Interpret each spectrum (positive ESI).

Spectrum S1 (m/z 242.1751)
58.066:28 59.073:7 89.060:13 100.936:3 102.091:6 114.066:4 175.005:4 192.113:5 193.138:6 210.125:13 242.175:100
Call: Small ions: 89.060 C4H9O2+, 58.066 C3H8N+. Possible markers: 89.060 (polyethylene glycol unit). Ranked ion formulas (unconfirmed): C13H24NO3+ (score 0.66, explains 63%). Top candidate: [M+H]+ of C13H23NO3. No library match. Retention 0.8 min.

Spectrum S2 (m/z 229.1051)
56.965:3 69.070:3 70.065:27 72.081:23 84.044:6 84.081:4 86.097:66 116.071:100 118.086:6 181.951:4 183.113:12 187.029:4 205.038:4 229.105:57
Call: Small ions: 86.097 C5H12N+, 72.081 C4H10N+, 70.065 C4H8N+. Possible markers: 86.097 (leucine or isoleucine immonium), 70.065 (proline immonium). No confident formula. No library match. Retention 0.8 min.

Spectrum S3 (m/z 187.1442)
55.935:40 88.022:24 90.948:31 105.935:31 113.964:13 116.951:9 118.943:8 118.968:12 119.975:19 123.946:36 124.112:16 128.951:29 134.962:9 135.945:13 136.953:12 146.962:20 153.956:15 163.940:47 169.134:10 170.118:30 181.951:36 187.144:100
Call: Likely inorganic or metal-containing ion. Retention 1.1 min.

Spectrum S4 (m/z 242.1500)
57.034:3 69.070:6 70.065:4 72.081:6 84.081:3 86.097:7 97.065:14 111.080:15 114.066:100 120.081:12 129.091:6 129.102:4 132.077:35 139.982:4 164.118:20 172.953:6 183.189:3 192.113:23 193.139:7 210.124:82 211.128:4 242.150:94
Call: Neutral losses: CH4O to 210.124. Assigned ions: 210.124 C10H16N3O2+, 132.077 C4H10N3O2+, 114.066 C4H8N3O+. Ion C11H20N3O3+, likely [M+H]+ of C11H19N3O3; structure open. Retention 0.6 min.

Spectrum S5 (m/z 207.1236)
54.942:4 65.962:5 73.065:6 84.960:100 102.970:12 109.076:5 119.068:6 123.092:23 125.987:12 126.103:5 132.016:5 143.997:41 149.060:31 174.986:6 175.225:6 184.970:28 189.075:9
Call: Small ions: 123.092 C7H11N2+, 109.076 C6H9N2+. No confident formula. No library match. Retention 1.0 min.

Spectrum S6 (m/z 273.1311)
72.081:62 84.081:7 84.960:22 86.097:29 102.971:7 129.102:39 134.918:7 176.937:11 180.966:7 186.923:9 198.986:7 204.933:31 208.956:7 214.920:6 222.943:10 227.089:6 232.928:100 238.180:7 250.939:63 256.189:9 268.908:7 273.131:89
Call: Likely inorganic or metal-containing ion. Retention 0.7 min.

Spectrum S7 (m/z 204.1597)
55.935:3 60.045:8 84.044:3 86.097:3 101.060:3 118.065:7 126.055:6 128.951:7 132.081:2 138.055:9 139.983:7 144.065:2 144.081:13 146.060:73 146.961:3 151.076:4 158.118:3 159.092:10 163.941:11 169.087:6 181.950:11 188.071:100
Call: Best ion formula, uncertain: C10H22NO3+. The call may need more than this one scan. Some main peaks are unassigned, so the spectrum may be mixed. Retention 0.9 min.

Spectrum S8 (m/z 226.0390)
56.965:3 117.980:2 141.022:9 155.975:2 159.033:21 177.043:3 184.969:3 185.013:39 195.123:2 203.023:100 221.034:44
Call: Likely calcium adduct ion: CaC8H12NO4+. Retention 0.7 min.
